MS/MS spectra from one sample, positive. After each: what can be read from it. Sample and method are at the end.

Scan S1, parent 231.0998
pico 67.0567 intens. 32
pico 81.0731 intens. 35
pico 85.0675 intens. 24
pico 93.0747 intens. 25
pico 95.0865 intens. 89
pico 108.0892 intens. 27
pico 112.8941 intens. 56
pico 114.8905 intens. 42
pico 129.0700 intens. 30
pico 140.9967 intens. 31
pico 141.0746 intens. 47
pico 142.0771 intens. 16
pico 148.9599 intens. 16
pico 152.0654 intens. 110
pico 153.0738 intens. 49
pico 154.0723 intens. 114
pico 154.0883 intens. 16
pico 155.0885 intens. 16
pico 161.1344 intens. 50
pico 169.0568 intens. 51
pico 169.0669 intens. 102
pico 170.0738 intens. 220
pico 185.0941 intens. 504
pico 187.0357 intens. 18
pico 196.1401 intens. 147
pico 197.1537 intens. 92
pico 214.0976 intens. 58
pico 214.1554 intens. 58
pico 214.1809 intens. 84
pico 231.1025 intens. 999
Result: Tentative composition C14H15O3+. It comes off at 27 s.

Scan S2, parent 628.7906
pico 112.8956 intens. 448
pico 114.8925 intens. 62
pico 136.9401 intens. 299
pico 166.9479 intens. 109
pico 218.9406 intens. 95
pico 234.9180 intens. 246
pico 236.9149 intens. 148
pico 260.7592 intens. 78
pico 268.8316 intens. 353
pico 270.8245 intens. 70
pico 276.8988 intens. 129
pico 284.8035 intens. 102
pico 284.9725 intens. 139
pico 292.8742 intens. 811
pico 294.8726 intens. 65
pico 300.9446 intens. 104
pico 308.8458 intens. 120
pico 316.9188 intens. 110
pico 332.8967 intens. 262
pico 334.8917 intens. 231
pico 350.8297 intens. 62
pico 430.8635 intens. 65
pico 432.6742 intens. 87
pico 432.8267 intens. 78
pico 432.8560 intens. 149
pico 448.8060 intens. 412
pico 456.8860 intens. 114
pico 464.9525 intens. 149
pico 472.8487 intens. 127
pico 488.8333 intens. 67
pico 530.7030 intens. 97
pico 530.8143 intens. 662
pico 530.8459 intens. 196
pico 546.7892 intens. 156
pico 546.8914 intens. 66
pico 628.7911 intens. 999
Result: Likely inorganic or metal-containing ion. Estimated probability 0.80. It comes off at 24 s.

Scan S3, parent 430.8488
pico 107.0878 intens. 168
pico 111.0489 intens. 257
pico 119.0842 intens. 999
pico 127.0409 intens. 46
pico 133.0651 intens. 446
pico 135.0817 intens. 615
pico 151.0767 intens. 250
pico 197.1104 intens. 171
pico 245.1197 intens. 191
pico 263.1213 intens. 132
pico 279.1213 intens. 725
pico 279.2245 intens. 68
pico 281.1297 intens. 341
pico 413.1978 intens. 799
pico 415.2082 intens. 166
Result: Low-mass fragments fit 151.0767 C9H11O2+, 135.0817 C9H11O+. No confident formula. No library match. It comes off at 43 s.

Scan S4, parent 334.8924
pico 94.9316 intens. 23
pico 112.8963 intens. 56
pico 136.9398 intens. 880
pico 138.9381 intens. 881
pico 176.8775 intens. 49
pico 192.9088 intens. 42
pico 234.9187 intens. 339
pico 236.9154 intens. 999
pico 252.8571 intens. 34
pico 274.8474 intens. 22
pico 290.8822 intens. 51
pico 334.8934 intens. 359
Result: Likely inorganic or metal-containing ion. Estimated probability 0.80. It comes off at 26 s.

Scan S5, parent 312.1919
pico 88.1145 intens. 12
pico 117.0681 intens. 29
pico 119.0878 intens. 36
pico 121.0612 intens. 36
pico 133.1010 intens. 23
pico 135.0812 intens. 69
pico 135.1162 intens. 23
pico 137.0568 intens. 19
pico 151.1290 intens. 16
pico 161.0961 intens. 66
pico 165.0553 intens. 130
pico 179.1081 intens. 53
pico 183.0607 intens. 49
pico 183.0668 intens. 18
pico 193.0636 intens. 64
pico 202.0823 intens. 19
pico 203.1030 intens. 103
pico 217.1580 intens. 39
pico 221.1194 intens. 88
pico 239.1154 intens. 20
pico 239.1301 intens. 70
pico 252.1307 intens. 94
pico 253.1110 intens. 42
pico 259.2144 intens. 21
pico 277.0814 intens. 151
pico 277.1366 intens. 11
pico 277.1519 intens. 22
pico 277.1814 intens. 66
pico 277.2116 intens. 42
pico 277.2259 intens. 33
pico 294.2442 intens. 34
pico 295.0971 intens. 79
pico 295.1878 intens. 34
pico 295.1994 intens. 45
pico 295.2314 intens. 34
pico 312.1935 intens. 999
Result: Low-mass fragments fit 135.0812 C9H11O+, 133.1010 C10H13+. No confident formula. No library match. It comes off at 30 s.

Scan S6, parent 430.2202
pico 107.0854 intens. 79 [C8H11+]
pico 111.0465 intens. 21
pico 119.0855 intens. 619 [C9H11+]
pico 127.0390 intens. 47 [C6H7O3+]
pico 133.0642 intens. 219 [C9H9O+]
pico 133.1082 intens. 32
pico 135.0806 intens. 169 [C9H11O+]
pico 145.0461 intens. 53
pico 151.0739 intens. 59
pico 169.1022 intens. 25
pico 173.0961 intens. 21
pico 185.0987 intens. 26
pico 199.1109 intens. 56 [C14H15O+]
pico 215.1086 intens. 37
pico 216.1269 intens. 33
pico 245.1199 intens. 33
pico 261.1095 intens. 58
pico 263.1277 intens. 178 [C15H19O4+ (C9H13NO2 lost)]
pico 279.1217 intens. 307 [C15H19O5+ (C9H13NO lost)]
pico 367.9961 intens. 31
pico 377.3188 intens. 38
pico 393.9260 intens. 34
pico 395.1873 intens. 191 [C24H27O5+ (H2O + NH3 lost)]
pico 395.3244 intens. 32
pico 413.1915 intens. 999
pico 415.2192 intens. 22
pico 430.2209 intens. 415 [C24H32NO6+ precursor]
Result: Likely formula C24H28O6 ([M+NH4]+, ion C24H32NO6+). Estimated probability 0.98. It comes off at 41 s.

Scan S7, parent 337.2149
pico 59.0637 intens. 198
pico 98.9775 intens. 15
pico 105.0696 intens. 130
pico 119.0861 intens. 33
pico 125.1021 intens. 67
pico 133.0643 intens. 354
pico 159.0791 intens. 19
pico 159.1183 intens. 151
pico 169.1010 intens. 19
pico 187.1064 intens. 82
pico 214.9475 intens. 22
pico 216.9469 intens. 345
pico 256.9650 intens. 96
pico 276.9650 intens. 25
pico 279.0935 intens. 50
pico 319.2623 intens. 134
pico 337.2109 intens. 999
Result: Low-mass fragments fit 169.1010 C13H13+, 119.0861 C9H11+, 105.0696 C8H9+. No confident formula. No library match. It comes off at 63 s.

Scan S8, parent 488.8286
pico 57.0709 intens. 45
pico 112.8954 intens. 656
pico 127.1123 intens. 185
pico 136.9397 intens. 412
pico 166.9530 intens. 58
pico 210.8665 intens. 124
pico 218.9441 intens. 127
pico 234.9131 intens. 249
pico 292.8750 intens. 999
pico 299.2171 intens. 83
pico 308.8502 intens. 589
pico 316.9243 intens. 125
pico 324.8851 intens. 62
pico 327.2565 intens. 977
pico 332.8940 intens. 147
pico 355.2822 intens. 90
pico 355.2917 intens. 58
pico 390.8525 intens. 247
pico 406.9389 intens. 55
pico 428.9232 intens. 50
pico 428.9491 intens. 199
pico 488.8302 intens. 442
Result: Likely inorganic or metal-containing ion. Estimated probability 0.80. It comes off at 27 s.

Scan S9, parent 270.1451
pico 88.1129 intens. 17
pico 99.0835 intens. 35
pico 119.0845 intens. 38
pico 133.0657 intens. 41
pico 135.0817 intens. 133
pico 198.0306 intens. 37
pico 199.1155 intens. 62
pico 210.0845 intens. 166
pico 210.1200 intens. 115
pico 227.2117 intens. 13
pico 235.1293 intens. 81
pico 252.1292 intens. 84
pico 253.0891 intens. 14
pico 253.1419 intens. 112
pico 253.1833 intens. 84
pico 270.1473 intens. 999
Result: Low-mass fragments fit 135.0817 C9H11O+, 88.1129 C5H14N+. No confident formula. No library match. It comes off at 28 s.

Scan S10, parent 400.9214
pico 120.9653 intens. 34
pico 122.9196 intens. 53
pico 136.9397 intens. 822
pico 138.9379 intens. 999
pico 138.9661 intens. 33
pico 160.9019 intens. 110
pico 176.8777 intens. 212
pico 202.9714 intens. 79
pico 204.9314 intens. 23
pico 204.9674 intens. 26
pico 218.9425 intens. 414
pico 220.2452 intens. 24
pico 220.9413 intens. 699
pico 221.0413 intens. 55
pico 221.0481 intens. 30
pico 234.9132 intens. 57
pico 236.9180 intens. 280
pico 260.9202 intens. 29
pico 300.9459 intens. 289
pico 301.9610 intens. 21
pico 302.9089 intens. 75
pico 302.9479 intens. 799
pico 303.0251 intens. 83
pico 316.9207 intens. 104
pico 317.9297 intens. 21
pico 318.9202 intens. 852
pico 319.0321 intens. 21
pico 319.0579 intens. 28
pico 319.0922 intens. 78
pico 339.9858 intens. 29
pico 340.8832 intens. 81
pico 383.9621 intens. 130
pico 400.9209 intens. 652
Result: Likely inorganic or metal-containing ion. Estimated probability 0.80. It comes off at 26 s.

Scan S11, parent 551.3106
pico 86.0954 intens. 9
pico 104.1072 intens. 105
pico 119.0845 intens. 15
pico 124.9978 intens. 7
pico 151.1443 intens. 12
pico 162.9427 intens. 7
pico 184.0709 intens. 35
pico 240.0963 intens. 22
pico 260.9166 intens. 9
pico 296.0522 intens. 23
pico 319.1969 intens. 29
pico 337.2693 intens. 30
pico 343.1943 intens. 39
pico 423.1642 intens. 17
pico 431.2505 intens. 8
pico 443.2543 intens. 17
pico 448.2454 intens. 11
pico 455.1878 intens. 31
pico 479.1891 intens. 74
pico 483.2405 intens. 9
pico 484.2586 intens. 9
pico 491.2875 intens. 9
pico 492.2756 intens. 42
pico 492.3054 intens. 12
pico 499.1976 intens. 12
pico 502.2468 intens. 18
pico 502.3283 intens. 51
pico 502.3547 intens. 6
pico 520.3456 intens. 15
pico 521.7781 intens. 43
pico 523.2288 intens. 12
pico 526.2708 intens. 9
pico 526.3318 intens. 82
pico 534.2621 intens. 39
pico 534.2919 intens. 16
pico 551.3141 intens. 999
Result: Low-mass fragments fit 104.1072 C5H14NO+, 86.0954 C5H12N+. No confident formula. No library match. It comes off at 77 s.

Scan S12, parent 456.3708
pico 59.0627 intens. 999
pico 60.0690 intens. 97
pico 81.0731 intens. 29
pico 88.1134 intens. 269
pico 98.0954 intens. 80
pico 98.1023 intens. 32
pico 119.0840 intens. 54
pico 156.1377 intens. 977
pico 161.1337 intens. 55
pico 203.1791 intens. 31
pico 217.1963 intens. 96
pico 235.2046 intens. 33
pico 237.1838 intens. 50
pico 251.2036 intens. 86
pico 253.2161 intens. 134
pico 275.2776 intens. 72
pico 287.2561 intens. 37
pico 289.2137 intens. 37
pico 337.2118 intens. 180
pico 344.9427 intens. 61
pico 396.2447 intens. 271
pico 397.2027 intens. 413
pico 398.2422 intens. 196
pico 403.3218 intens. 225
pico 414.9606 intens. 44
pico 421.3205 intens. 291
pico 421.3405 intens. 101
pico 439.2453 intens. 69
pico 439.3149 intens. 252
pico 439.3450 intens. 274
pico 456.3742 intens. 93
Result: Precursor loses NH3 to 439.3450. Low-mass fragments fit 161.1337 C12H17+, 98.0954 C6H12N+, 88.1134 C5H14N+. No confident formula. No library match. It comes off at 67 s.

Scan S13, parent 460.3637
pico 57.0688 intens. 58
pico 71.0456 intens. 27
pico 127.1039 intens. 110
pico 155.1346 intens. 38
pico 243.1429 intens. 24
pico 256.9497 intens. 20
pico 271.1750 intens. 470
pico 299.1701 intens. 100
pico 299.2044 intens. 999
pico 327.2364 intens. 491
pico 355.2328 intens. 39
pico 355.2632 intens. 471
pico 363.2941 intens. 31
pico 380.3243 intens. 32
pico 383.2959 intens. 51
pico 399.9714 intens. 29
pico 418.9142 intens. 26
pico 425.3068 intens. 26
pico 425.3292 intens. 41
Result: Composition C25H50NO6+; not identified further. This scan alone may not settle the call. Some main peaks are unassigned, so the spectrum may be mixed. It comes off at 6 s.

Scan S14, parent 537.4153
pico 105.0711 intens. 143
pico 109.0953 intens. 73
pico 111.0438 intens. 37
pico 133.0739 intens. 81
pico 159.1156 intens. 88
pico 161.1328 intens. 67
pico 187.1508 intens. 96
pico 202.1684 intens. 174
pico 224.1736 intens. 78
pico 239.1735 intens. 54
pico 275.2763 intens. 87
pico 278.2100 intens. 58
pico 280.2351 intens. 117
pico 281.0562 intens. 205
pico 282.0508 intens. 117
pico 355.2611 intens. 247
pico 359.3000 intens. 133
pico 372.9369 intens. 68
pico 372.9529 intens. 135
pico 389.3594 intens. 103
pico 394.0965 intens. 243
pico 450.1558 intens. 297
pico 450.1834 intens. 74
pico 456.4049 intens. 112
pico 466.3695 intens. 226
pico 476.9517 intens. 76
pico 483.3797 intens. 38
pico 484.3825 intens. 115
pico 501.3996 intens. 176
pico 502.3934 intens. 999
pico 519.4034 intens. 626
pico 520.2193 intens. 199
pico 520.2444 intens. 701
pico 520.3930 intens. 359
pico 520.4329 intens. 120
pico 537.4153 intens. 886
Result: Precursor loses NH3 to 520.3930, H2O to 519.4034. Low-mass fragments fit 161.1328 C12H17+, 105.0711 C8H9+. No confident formula. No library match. It comes off at 73 s.

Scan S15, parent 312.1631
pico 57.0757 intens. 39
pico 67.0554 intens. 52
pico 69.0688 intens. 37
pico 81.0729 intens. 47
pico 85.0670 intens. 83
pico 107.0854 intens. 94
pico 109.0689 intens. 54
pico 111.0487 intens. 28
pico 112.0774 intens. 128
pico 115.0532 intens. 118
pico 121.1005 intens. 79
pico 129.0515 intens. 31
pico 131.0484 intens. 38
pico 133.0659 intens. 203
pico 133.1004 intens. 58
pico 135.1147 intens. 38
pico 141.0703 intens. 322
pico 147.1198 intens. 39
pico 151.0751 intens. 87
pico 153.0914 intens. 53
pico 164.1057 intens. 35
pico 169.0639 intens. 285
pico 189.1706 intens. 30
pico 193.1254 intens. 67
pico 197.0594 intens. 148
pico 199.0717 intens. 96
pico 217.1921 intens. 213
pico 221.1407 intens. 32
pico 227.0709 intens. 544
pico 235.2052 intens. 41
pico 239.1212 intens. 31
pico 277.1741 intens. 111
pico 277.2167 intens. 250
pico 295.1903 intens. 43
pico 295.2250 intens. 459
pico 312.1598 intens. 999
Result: Low-mass fragments fit 107.0854 C8H11+, 69.0688 C5H9+, 67.0554 C5H7+. No confident formula. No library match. It comes off at 51 s.

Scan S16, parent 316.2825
pico 57.0732 intens. 57
pico 67.0559 intens. 46
pico 69.0719 intens. 50
pico 71.0861 intens. 33
pico 81.0711 intens. 65 [C6H9+]
pico 83.0874 intens. 52
pico 85.1017 intens. 29
pico 93.0701 intens. 34
pico 95.0872 intens. 89
pico 97.1011 intens. 41 [C7H13+]
pico 109.1008 intens. 51 [C8H13+]
pico 111.1207 intens. 23
pico 121.1028 intens. 43
pico 123.1168 intens. 77 [C9H15+ (C9H23NO3 lost)]
pico 133.0998 intens. 47
pico 137.1334 intens. 41 [C10H17+ (C8H21NO3 lost)]
pico 141.1265 intens. 76 [C9H17O+ (C9H21NO2 lost)]
pico 147.1135 intens. 42
pico 151.1088 intens. 23
pico 153.1262 intens. 27
pico 155.1424 intens. 64 [C10H19O+ (C8H19NO2 lost)]
pico 161.1310 intens. 53
pico 163.1493 intens. 29
pico 165.1299 intens. 29
pico 175.1560 intens. 26
pico 179.1387 intens. 23
pico 193.1595 intens. 25
pico 219.2207 intens. 21
pico 235.2444 intens. 75
pico 245.2247 intens. 160
pico 253.2489 intens. 61
pico 256.9657 intens. 76
pico 263.2350 intens. 201
pico 281.2469 intens. 999 [C18H33O2+ (H2O + NH3 lost)]
pico 299.2589 intens. 929 [C18H35O3+ (NH3 lost)]
pico 316.2863 intens. 85 [C18H38NO3+ precursor]
Result: Tentative composition C18H38NO3+. Another ion of the same compound would help confirm this. Estimated probability 0.56. It comes off at 66 s.

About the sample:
Run type: pooled QC
Method: positive mode
Title: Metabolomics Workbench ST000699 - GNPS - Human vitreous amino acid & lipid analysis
